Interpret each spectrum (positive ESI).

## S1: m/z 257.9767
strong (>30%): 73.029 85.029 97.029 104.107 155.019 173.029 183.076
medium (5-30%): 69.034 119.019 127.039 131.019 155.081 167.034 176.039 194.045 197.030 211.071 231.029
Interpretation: Reads as inorganic or metal-containing ion. A better scan would help confirm this. Eluted at 0.3 min.

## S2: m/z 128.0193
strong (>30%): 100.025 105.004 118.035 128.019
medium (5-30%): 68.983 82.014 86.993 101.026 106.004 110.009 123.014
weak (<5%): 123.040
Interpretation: Probably not a sample metabolite as such: magnesium adduct ion, MgC3H6NO3+. Eluted at 0.2 min.

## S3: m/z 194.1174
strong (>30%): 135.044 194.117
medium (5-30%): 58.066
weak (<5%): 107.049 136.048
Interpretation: [M]+ of C11H16NO2; best candidate, uncertain: (4-carboxyphenyl)methyl-trimethylazanium, C[N+](C)(C)Cc1ccc(C(=O)O)cc1. Eluted at 0.0 min.
Peak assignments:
- 58.066 C3H8N+
- 107.049 C7H7O+
- 135.044 C8H7O2+
- 194.117 C11H16NO2+ precursor
Ranked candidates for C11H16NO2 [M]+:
- (4-carboxyphenyl)methyl-trimethylazanium, C[N+](C)(C)Cc1ccc(C(=O)O)cc1 (0.57)
- (3-carboxyphenyl)methyl-trimethylazanium, C[N+](C)(C)Cc1cccc(C(=O)O)c1 (0.06)
- something else (0.37)

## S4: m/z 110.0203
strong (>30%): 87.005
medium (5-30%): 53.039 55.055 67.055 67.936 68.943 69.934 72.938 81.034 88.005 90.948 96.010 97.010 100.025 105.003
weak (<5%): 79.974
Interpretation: Probably not a sample metabolite as such: magnesium adduct ion, MgC2H4N3O+. A better scan would help confirm this. Eluted at 0.1 min.

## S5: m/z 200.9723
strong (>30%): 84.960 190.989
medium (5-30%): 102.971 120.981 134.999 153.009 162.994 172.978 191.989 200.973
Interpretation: Probably not a sample metabolite as such: calcium adduct ion, CaC8H3NO3+. Eluted at 0.2 min.

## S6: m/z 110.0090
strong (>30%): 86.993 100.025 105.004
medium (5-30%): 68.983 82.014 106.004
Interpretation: Probably not a sample metabolite as such: magnesium adduct ion, MgC3H4NO2+. Eluted at 0.2 min.

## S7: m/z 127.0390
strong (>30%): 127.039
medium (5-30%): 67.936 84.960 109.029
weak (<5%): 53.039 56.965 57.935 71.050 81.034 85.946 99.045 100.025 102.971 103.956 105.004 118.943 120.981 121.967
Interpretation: The ion is C6H7O3+. This ion alone may not settle the call. Eluted at 0.0 min.

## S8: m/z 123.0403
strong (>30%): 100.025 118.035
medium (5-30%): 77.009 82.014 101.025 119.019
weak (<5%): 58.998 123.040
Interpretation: Probably not a sample metabolite as such: magnesium adduct ion, MgC4H7N2O+. Eluted at 0.2 min.

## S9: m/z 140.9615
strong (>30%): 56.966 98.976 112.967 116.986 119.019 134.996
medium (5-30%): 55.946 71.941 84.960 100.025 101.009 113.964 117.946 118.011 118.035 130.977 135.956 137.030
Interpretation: Reads as inorganic or metal-containing ion. A better scan would help confirm this. Eluted at 0.2 min.

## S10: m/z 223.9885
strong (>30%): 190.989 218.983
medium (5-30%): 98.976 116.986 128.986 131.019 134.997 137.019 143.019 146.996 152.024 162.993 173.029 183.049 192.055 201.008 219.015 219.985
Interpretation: No formula scored well. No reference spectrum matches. Eluted at 0.2 min.

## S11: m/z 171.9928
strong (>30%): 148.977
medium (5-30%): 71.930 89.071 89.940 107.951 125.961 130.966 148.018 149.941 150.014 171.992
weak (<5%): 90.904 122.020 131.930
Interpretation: Reads as inorganic or metal-containing ion. Eluted at 0.2 min.

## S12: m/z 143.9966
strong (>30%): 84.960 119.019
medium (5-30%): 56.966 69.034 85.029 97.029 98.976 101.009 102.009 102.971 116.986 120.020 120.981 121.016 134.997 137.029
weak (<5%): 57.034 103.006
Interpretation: Probably not a sample metabolite as such: calcium adduct ion, CaC4H5N2Na+. A better scan would help confirm this. Eluted at 0.2 min.

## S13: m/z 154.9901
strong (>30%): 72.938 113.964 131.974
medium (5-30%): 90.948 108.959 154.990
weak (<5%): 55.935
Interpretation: Reads as inorganic or metal-containing ion. Eluted at 0.2 min.

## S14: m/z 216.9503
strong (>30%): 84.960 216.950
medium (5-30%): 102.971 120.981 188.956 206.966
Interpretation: Reads as inorganic or metal-containing ion. Eluted at 0.2 min.

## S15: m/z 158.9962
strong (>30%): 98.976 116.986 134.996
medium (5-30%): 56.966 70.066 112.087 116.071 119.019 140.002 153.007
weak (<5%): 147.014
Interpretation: Probably not a sample metabolite as such: calcium adduct ion, CaC4H7O4+. Eluted at 0.3 min.

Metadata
Instrument: Q Exactive
Study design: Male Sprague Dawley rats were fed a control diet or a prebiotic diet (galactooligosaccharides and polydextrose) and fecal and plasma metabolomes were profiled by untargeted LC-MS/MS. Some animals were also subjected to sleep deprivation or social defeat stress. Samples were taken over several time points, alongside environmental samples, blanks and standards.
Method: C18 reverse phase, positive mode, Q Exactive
Run type: blank
Title: ONR Primary - Stool and Plasma
